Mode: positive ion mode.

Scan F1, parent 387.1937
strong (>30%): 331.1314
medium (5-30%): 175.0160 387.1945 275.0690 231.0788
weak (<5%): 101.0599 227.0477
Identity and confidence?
Losses from the precursor: C4H8 to 331.1314. Ranked ion formulas (unconfirmed): C19H32O6P+ 0.42. RT = 4.7 min

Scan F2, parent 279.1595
strong (>30%): 149.0238 [C8H5O3+]
medium (5-30%): 137.0970 [C9H13O+] 261.2225 261.1847 109.1016 [C8H13+] 223.0759 151.1122 [C10H15O+] 95.0855 [C7H11+]
weak (<5%): 123.0807 [C8H11O+] 193.1605 149.1344 121.1016 209.0962 139.1119 251.0711 237.1285 191.1063 177.1282 261.1490 123.1169 163.1137 209.1330
Best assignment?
Ion C16H23O4+, likely [M+H]+ of C16H22O4; structure open. RT = 4.8 min.
Chance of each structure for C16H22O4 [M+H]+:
  Octyl hydrogen phthalate, CCCCCCCCOC(=O)c1ccccc1C(=O)O, p=0.16
  Dibutyl phthalate, CCCCOC(=O)c1ccccc1C(=O)OCCCC, p=0.10
  Diisobutyl phthalate, CC(C)COC(=O)c1ccccc1C(=O)OCC(C)C, p=0.09
  MEHP, CCCCC(CC)COC(=O)c1ccccc1C(=O)O, p=0.04
  not listed, p=0.61

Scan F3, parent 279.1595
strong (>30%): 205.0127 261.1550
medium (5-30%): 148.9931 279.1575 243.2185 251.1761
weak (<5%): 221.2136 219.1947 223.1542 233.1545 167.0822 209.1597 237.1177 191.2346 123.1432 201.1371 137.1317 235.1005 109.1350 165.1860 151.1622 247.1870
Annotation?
The ion is C16H23O4+. A better scan would help confirm this. Much of the strong signal is not assigned to this ion. RT = 4.8 min

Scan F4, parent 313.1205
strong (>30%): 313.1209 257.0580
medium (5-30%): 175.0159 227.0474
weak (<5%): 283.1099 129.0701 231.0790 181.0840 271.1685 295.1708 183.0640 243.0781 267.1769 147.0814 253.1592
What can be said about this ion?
Losses from the precursor: C4H8 to 257.0580. Ranked ion formulas (unconfirmed): C15H22O5P+ 0.53; C20H18NaO2+ 0.11. If right, neutral C15H21O5P, [M+H]+. Assuming C15H22O5P+: main product ions: 283.1099 C14H20O4P+, 257.0580 C11H14O5P+, 231.0790 C10H16O4P+, 227.0474 C10H12O4P+, 175.0159 C6H8O4P+, 129.0701 C10H9+. RT = 4.8 min

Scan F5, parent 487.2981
strong (>30%): 375.1731 [C21H28O4P+]
medium (5-30%): 319.1102 [C17H20O4P+] 431.2356 [C25H36O4P+ (loss of C4H8)]
weak (<5%): 263.0473
Identity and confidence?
Tentatively CC(C)(C)c1cc2c(c(C(C)(C)C)c1)OP(=O)(O)Oc1c(cc(C(C)(C)C)cc1C(C)(C)C)C2 (C29H43O4P, [M+H]+). Likely class: Organic phosphoric acids and derivatives. RT = 5.0 min.
Chance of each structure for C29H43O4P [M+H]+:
  CC(C)(C)c1cc2c(c(C(C)(C)C)c1)OP(=O)(O)Oc1c(cc(C(C)(C)C)cc1C(C)(C)C)C2, p=0.54
  CC(C)(C)c1ccc2c(C(C)(C)C)c1Cc1c(C(C)(C)C)ccc(c1C(C)(C)C)OP(=O)(O)O2, p=0.04
  COP1(=O)Oc2c(cc(C(C)(C)C)cc2C(C)(C)C)-c2cc(C(C)(C)C)cc(C(C)(C)C)c2O1, p=0.04
  CC(C)(C)c1cc2c(c(C(C)(C)C)c1)Cc1c(cc(C(C)(C)C)cc1C(C)(C)C)OP(=O)(O)O2, p=0.04
  not listed, p=0.34

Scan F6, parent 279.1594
strong (>30%): 149.0238 [C8H5O3+]
medium (5-30%): 279.1565 [C16H23O4+ (precursor)] 109.1011 [C8H13+] 123.1177 [C9H15+] 261.1832 137.0959 [C9H13O+]
weak (<5%): 95.0854 [C7H11+] 123.0812 [C8H11O+] 261.2231 243.1374 215.1450 219.1020 121.1015 109.0651 163.1497 237.1291 261.1443 191.1049 233.1533 221.1525 151.1501 163.1128
Best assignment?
Ion C16H23O4+, likely [M+H]+ of C16H22O4; structure open. Likely class: Benzene and substituted derivatives. RT = 5.0 min.
Chance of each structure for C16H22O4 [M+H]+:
  Dibutyl phthalate, CCCCOC(=O)c1ccccc1C(=O)OCCCC, p=0.30
  Diisobutyl phthalate, CC(C)COC(=O)c1ccccc1C(=O)OCC(C)C, p=0.07
  MEHP, CCCCC(CC)COC(=O)c1ccccc1C(=O)O, p=0.05
  not listed, p=0.58

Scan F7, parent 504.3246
strong (>30%): 375.1729 [C21H28O4P+] 431.2354 [C25H36O4P+ (loss of C4H11N)]
medium (5-30%): 487.2982 [C29H44O4P+ (loss of NH3)] 319.1100 [C17H20O4P+]
What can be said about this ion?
Tentative composition C29H47NO4P+. RT = 5.1 min.
Chance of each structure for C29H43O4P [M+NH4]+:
  CC(C)(C)c1cc2c(c(C(C)(C)C)c1)OP(=O)(O)Oc1c(cc(C(C)(C)C)cc1C(C)(C)C)C2, p=0.47
  not listed, p=0.53

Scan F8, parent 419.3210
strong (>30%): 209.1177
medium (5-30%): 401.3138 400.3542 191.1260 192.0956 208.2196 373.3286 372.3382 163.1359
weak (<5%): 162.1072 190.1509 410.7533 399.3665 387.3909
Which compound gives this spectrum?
Ranked ion formulas (unconfirmed): C23H47O4S+ 0.08. RT = 5.2 min

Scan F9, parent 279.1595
strong (>30%): 149.0237 [C8H5O3+]
medium (5-30%): 109.1014 [C8H13+] 261.1838 261.2207 137.0969 [C9H13O+]
weak (<5%): 191.1070 [C12H15O2+ (loss of C4H8O2)] 223.1346 233.1522 247.1693 123.0808 107.0859 261.1478 95.0860 233.1201 177.1275 111.0809 205.1577 123.1174 219.1750 246.0206 119.0857 122.0702
Identity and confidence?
Ion C16H23O4+, likely [M+H]+ of C16H22O4; structure open. Likely class: Benzene and substituted derivatives. RT = 5.2 min.
Chance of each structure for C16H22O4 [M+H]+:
  Dibutyl phthalate, CCCCOC(=O)c1ccccc1C(=O)OCCCC, p=0.30
  Diisobutyl phthalate, CC(C)COC(=O)c1ccccc1C(=O)OCC(C)C, p=0.07
  MEHP, CCCCC(CC)COC(=O)c1ccccc1C(=O)O, p=0.05
  not listed, p=0.58

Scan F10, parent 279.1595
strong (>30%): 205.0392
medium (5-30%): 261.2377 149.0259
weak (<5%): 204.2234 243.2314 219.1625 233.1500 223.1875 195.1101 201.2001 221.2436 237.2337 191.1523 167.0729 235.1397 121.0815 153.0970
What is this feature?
The ion is C16H23O4+. A better scan would help confirm this. Much of the strong signal is not assigned to this ion. RT = 5.2 min

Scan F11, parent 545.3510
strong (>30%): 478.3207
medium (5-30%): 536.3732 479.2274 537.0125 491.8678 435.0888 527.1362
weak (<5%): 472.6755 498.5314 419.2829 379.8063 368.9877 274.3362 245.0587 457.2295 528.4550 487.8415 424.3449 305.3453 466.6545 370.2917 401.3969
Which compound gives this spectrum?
Tentative composition C31H50N2O4P+. Another ion of the same compound would help confirm this. RT = 5.3 min

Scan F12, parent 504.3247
strong (>30%): 375.1730 [C21H28O4P+] 431.2354 [C25H36O4P+ (loss of C4H11N)]
medium (5-30%): 487.2984 [C29H44O4P+ (loss of NH3)] 319.1096 [C17H20O4P+]
What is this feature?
Tentative composition C29H47NO4P+. RT = 5.3 min.
Chance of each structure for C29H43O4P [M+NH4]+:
  CC(C)(C)c1cc2c(c(C(C)(C)C)c1)OP(=O)(O)Oc1c(cc(C(C)(C)C)cc1C(C)(C)C)C2, p=0.47
  not listed, p=0.53

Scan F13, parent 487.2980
strong (>30%): 375.1730 [C21H28O4P+]
medium (5-30%): 319.1101 [C17H20O4P+] 431.2354 [C25H36O4P+ (loss of C4H8)]
weak (<5%): 263.0460
Best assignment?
Tentatively CC(C)(C)c1cc2c(c(C(C)(C)C)c1)OP(=O)(O)Oc1c(cc(C(C)(C)C)cc1C(C)(C)C)C2 (C29H43O4P, [M+H]+). Likely class: Organic phosphoric acids and derivatives. RT = 5.3 min.
Chance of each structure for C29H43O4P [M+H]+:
  CC(C)(C)c1cc2c(c(C(C)(C)C)c1)OP(=O)(O)Oc1c(cc(C(C)(C)C)cc1C(C)(C)C)C2, p=0.54
  CC(C)(C)c1ccc2c(C(C)(C)C)c1Cc1c(C(C)(C)C)ccc(c1C(C)(C)C)OP(=O)(O)O2, p=0.04
  COP1(=O)Oc2c(cc(C(C)(C)C)cc2C(C)(C)C)-c2cc(C(C)(C)C)cc(C(C)(C)C)c2O1, p=0.04
  CC(C)(C)c1cc2c(c(C(C)(C)C)c1)Cc1c(cc(C(C)(C)C)cc1C(C)(C)C)OP(=O)(O)O2, p=0.04
  not listed, p=0.34

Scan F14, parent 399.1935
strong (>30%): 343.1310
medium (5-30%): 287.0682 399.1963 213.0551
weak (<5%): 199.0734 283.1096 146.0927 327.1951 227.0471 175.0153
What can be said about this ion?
Losses from the precursor: C4H8 to 343.1310. Ranked ion formulas (unconfirmed): C20H32O6P+ 0.47. RT = 5.3 min

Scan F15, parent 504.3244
strong (>30%): 375.1730 [C21H28O4P+] 431.2354 [C25H36O4P+ (loss of C4H11N)]
medium (5-30%): 487.2985 [C29H44O4P+ (loss of NH3)]
weak (<5%): 319.1099 [C17H20O4P+] 217.0997 448.1744 447.1723
What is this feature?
Tentative composition C29H47NO4P+. RT = 5.4 min.
Chance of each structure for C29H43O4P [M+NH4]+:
  CC(C)(C)c1cc2c(c(C(C)(C)C)c1)OP(=O)(O)Oc1c(cc(C(C)(C)C)cc1C(C)(C)C)C2, p=0.47
  not listed, p=0.53

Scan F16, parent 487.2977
strong (>30%): 375.1730 [C21H28O4P+]
medium (5-30%): 319.1101 [C17H20O4P+] 431.2354 [C25H36O4P+ (loss of C4H8)]
weak (<5%): 263.0471
Annotation?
Tentatively CC(C)(C)c1cc2c(c(C(C)(C)C)c1)OP(=O)(O)Oc1c(cc(C(C)(C)C)cc1C(C)(C)C)C2 (C29H43O4P, [M+H]+). Likely class: Organic phosphoric acids and derivatives. RT = 5.4 min.
Chance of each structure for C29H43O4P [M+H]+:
  CC(C)(C)c1cc2c(c(C(C)(C)C)c1)OP(=O)(O)Oc1c(cc(C(C)(C)C)cc1C(C)(C)C)C2, p=0.54
  CC(C)(C)c1ccc2c(C(C)(C)C)c1Cc1c(C(C)(C)C)ccc(c1C(C)(C)C)OP(=O)(O)O2, p=0.04
  COP1(=O)Oc2c(cc(C(C)(C)C)cc2C(C)(C)C)-c2cc(C(C)(C)C)cc(C(C)(C)C)c2O1, p=0.04
  CC(C)(C)c1cc2c(c(C(C)(C)C)c1)Cc1c(cc(C(C)(C)C)cc1C(C)(C)C)OP(=O)(O)O2, p=0.04
  not listed, p=0.34

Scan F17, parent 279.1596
strong (>30%): 149.0237 [C8H5O3+]
weak (<5%): 95.0851 [C7H11+] 261.2205 261.1842 109.1011 123.1178 123.0807 139.0764 121.1018 137.0967 221.1164 175.1122 261.1499 243.2109 151.9581 253.0855 124.1212 143.9111
What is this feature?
Tentatively Dibutyl phthalate, CCCCOC(=O)c1ccccc1C(=O)OCCCC or a related isomer (C16H22O4, [M+H]+). Likely class: Benzene and substituted derivatives. RT = 5.5 min.
Chance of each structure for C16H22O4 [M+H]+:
  Dibutyl phthalate, CCCCOC(=O)c1ccccc1C(=O)OCCCC, p=0.51
  Diisobutyl phthalate, CC(C)COC(=O)c1ccccc1C(=O)OCC(C)C, p=0.07
  MEHP, CCCCC(CC)COC(=O)c1ccccc1C(=O)O, p=0.05
  not listed, p=0.37

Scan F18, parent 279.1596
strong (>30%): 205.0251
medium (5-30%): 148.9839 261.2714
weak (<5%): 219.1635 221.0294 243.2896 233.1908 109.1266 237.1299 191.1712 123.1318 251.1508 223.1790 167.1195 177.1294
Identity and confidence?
The ion is C16H23O4+. A better scan would help confirm this. Much of the strong signal is not assigned to this ion. RT = 5.5 min

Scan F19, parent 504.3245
strong (>30%): 375.1730 [C21H28O4P+] 431.2354 [C25H36O4P+ (loss of C4H11N)]
medium (5-30%): 487.2983 [C29H44O4P+ (loss of NH3)] 319.1100 [C17H20O4P+]
Best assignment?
Tentatively CC(C)(C)c1cc2c(c(C(C)(C)C)c1)OP(=O)(O)Oc1c(cc(C(C)(C)C)cc1C(C)(C)C)C2 (C29H43O4P, [M+NH4]+). RT = 5.6 min.
Chance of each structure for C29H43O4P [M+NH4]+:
  CC(C)(C)c1cc2c(c(C(C)(C)C)c1)OP(=O)(O)Oc1c(cc(C(C)(C)C)cc1C(C)(C)C)C2, p=0.62
  not listed, p=0.38

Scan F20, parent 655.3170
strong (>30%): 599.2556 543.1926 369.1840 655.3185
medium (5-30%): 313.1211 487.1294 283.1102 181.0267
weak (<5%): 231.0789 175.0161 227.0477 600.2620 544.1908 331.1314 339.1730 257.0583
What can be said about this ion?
Losses from the precursor: C4H8 to 599.2556. Ranked ion formulas (unconfirmed): C40H44N2NaO5+ 0.24. RT = 5.6 min

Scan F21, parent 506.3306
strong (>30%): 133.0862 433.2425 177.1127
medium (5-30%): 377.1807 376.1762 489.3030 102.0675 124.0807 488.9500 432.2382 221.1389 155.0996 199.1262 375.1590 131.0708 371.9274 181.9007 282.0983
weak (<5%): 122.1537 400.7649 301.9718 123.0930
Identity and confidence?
Losses from the precursor: NH3 to 489.3030. Fragments with one fitting formula: 131.0708 C6H11O3+. Ranked ion formulas (unconfirmed): C25H48NO9+ 0.18. RT = 5.6 min

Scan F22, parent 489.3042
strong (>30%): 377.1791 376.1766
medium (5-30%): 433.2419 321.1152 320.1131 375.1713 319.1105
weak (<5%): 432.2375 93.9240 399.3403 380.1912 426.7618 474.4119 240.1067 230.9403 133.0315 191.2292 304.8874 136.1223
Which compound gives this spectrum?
Tentative composition C29H44O4P+. The selected precursor is its M+2 isotope peak. RT = 5.7 min

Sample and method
Source: Homo sapiens
Acquired on: LTQ Velos ETD
Run details: material: cerebrospinal fluid; method: lipidomics LC-MS/MS positive mode; clinical group: reference population (no known metabolic disease)
Title: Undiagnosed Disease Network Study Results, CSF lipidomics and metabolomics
